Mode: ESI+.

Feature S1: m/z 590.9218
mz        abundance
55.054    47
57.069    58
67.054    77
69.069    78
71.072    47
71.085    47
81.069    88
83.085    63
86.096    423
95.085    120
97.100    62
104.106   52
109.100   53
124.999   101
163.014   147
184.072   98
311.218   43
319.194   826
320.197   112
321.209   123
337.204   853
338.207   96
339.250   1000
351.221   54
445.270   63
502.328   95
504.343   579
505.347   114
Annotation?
Fragments with one fitting formula: 109.100 C8H13+, 104.106 C5H14NO+, 97.100 C7H13+, 95.085 C7H11+, 86.096 C5H12N+, 83.085 C6H11+, 81.069 C6H9+, 69.069 C5H9+, 67.054 C5H7+, 57.069 C4H9+. Formula: undetermined. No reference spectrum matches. tR 14.1 min.

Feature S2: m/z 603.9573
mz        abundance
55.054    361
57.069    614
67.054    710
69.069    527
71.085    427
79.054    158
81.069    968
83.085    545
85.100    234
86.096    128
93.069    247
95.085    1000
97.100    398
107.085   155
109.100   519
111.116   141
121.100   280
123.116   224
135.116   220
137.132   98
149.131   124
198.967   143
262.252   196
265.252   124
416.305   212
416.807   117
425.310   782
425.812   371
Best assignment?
Fragments with one fitting formula: 149.131 C11H17+, 137.132 C10H17+, 135.116 C10H15+, 123.116 C9H15+, 121.100 C9H13+, 111.116 C8H15+, 109.100 C8H13+, 107.085 C8H11+, 97.100 C7H13+, 95.085 C7H11+, 93.069 C7H9+, 86.096 C5H12N+, 85.100 C6H13+, 83.085 C6H11+, 81.069 C6H9+, 79.054 C6H7+, 71.085 C5H11+, 69.069 C5H9+, 67.054 C5H7+, 57.069 C4H9+, 55.054 C4H7+. Formula: undetermined. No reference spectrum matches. tR 13.8 min.

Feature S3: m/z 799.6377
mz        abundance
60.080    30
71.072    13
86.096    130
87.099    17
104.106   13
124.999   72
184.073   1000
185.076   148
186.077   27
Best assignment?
Likely the lipid PC O-38:3 (C46H88NO7P, [M+H]+). The selected precursor is its M+1 isotope peak. tR 13.9 min.

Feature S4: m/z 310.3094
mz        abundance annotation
55.054    589       C4H7+
57.069    888       C4H9+
58.073    217
67.054    209       C5H7+
69.069    1000      C5H9+
70.073    321
71.085    442       C5H11+
81.069    406       C6H9+
83.085    843       C6H11+
84.088    317
85.100    180       C6H13+
93.069    167       C7H9+
95.085    369       C7H11+
96.088    172
97.064    185       C6H9O+
97.100    584       C7H13+
98.104    270
100.075   241       C5H10NO+
107.085   174       C8H11+
109.100   213       C8H13+
111.080   173       C7H11O+
111.116   232       C8H15+
114.091   222       C6H12NO+
121.100   201       C9H13+
135.116   208       C10H15+
136.119   169
276.276   244
294.287   213
What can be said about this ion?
A weak lead: FA 20:1 amide, C20H39NO, [M+H]+. tR 14.3 min.

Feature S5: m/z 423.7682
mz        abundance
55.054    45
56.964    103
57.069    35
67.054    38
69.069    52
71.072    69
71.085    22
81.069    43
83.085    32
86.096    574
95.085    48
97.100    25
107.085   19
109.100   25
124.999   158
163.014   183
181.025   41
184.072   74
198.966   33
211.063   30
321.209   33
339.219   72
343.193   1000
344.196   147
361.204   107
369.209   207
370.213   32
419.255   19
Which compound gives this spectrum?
Fragments with one fitting formula: 86.096 C5H12N+, 69.069 C5H9+. Formula: undetermined. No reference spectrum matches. tR 13.8 min.

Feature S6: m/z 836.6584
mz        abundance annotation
55.054    20
56.049    48        C3H6N+
60.081    27
67.054    32
69.069    35
71.072    71
81.069    48        C6H9+
83.086    28
86.096    584       C5H12N+
87.099    85
95.085    29
104.106   81        C5H14NO+
110.140   17
124.999   103
146.981   469       C2H5NaO4P+
147.984   20
148.985   43
184.073   1000
185.076   91
186.077   30
216.105   19
236.214   21
263.256   23
651.587   85
652.593   131
653.596   340       C41H82O3P+
777.588   145
790.569   24
Best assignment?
Tentative composition C46H92N3NaO6P+. Another ion of the same compound would help confirm this. tR 13.9 min.

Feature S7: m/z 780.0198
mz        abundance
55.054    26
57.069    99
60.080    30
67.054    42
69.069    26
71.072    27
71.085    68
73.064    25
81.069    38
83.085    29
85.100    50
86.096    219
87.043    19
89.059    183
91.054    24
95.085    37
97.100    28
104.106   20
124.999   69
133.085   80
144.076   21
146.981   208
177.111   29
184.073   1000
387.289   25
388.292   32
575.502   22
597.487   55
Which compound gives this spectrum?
Fragments with one fitting formula: 133.085 C6H13O3+, 89.059 C4H9O2+, 86.096 C5H12N+, 71.085 C5H11+, 57.069 C4H9+. Possible markers: 89.059 (polyethylene glycol unit). Formula: undetermined. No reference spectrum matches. tR 14.2 min.

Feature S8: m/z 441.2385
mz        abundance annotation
57.069    238       C4H9+
81.069    205       C6H9+
95.085    190       C7H11+
98.983    177       H4O4P+
105.069   198       C8H9+
119.085   203       C9H11+
121.100   207       C9H13+
131.085   139       C10H11+
133.100   242       C10H13+
147.116   142       C11H15+
154.932   157
155.009   484       C3H8O5P+
161.131   140       C12H17+
171.116   188       C13H15+
175.147   199       C13H19+
185.131   164       C14H17+
187.147   146       C14H19+
189.162   244       C14H21+
203.179   226       C15H23+
269.225   512       C20H29+
287.236   1000      C20H31O+
315.156   417
329.178   187
339.220   212
347.188   349
365.199   240
427.145   379
441.243   159
What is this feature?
A weak lead: LPA 20:4, C23H39O7P, [M+H-H2O]+. Another ion of the same compound would help confirm this. tR 13.9 min.

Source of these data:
Organism: Homo sapiens
Acquired on: Orbitrap Fusion Lumos
Sample metadata: extract: cold ethanol protein precipitation; group: suite 1 material C; material: plasma (NIST RM 8231 suite); method: C18 HSS T3, positive mode
Dataset: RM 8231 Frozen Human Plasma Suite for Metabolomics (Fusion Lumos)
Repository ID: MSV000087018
